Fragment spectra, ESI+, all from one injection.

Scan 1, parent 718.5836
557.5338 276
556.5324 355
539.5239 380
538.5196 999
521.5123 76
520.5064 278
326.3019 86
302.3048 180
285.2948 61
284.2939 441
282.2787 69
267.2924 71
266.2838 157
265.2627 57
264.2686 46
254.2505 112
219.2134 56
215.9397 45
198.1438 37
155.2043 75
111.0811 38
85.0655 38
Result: Precursor loses C6H10O5 to 556.5324, C6H12O6 to 538.5196. Probably HexCer 34:0;O3, C40H79NO9, as [M+H]+. (p = 0.73). Elutes at 562 s.

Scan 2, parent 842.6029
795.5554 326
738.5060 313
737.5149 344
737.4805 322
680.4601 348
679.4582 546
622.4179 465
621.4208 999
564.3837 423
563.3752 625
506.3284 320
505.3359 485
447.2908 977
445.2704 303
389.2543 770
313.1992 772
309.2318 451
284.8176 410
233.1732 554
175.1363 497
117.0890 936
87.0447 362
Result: Not annotated. Elutes at 568 s.

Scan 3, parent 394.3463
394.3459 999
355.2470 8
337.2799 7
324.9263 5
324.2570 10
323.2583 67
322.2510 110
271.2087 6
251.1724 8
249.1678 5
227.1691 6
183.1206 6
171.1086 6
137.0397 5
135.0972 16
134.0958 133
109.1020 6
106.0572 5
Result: Ion formula C28H44N+; adduct and structure open. This scan alone may not settle the call. Elutes at 583 s.

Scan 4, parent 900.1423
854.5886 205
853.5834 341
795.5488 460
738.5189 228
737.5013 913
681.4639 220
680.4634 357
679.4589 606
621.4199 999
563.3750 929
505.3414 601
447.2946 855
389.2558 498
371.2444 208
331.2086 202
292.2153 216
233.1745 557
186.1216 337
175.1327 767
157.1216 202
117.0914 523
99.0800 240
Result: Low-mass fragments fit 117.0914 C6H13O2+, 99.0800 C6H11O+. Elutes at 588 s.

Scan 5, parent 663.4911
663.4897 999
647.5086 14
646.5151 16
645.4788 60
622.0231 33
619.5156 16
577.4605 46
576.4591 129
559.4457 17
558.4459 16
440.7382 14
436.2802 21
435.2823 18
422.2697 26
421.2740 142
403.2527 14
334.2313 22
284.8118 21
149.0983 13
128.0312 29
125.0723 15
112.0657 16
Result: Ion formula probably C36H68N2NaO7+. Elutes at 589 s.

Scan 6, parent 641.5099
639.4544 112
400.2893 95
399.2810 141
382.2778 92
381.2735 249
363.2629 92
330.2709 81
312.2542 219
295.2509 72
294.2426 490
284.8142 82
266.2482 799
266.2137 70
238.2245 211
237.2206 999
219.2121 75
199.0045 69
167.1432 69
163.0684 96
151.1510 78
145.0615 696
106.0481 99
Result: C36H69N2O7+; most likely C36H68N2O7 as [M+H]+. No structure assigned. Class: Carboxylic acids and derivatives. (p = 0.95). Elutes at 590 s.
Chance of each structure for C36H68N2O7 [M+H]+: CC(C)CCCCCCCCCCCC(=O)OC(CCCCCCCCCCC(C)C)CC(=O)NCC(=O)NC(CO)C(=O)O, p=0.09; Topostin D (D640), CCCCCCCCCCCCCC(CC(=O)NCC(=O)NC(CO)C(=O)O)OC(=O)CCCCCCCCCCCC(C)C, p=0.09; NAGlySer 15:0/16:0, CCCCCCCCCCCCCCC(=O)OC(CCCCCCCC)CCCCCCC(=O)NCC(=O)NC(CO)C(=O)O, p=0.05; other, p=0.77

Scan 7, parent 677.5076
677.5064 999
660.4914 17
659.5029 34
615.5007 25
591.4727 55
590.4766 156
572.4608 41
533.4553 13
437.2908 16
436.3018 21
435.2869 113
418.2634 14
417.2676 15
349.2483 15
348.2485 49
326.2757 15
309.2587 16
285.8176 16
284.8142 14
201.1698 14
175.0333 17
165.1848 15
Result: Ion formula C37H70N2NaO7+; adduct and structure open. This scan alone may not settle the call. Elutes at 598 s.

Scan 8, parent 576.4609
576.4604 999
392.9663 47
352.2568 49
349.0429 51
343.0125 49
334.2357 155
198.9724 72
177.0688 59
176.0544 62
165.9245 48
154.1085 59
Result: Ion formula C33H63NNaO5+; adduct and structure open. This scan alone may not settle the call. Elutes at 609 s.

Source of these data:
Sample origin: Mus musculus
Acquired on: impact
Health: healthy
Extract: methanol-water (1:1)
Material: caecum tissue
Method: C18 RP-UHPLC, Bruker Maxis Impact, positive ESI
Study: SEED Grants - Intestinal FXR agonism protects against colon cancer via secondary metabolites communication
